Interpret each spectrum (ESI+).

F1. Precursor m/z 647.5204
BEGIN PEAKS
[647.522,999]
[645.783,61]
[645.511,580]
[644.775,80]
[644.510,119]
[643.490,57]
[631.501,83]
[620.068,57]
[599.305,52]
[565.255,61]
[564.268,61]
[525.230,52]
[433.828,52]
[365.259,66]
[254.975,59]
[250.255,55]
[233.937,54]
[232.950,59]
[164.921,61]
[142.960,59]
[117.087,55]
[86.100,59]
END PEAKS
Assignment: Best ion formula, uncertain: C40H71O6+. This scan alone may not settle the call. Elutes at 12.8 min.

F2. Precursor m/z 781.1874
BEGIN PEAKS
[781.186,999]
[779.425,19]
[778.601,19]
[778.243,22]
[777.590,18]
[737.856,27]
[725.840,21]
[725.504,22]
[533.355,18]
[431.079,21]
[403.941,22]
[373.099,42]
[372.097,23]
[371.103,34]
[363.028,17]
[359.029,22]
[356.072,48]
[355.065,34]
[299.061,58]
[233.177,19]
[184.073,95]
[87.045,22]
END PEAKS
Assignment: Low-mass fragments fit 87.045 C4H7O2+. Elutes at 12.8 min.

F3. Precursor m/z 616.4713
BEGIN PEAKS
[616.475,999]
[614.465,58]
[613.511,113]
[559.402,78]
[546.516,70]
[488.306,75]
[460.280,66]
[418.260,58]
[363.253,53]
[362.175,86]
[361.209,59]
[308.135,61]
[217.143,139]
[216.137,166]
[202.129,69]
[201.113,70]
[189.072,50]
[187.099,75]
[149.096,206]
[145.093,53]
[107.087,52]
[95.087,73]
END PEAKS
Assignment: Low-mass fragments fit 107.087 C8H11+. Elutes at 13.3 min.

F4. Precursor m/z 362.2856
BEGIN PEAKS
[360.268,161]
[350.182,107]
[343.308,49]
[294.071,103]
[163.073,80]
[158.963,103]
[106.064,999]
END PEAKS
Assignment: Ranked ion formulas (unconfirmed): C26H36N+ (49% of fragment height). Elutes at 12.7 min.

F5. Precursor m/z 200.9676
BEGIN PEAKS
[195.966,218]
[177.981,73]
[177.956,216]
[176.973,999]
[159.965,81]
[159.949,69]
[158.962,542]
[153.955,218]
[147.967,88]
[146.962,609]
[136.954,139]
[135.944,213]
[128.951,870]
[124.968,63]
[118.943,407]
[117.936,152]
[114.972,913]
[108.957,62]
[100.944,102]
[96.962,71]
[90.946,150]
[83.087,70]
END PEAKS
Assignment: Likely inorganic or metal-containing ion. Elutes at 15.0 min.

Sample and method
Source: Mus musculus
Acquired on: maXis
Preparation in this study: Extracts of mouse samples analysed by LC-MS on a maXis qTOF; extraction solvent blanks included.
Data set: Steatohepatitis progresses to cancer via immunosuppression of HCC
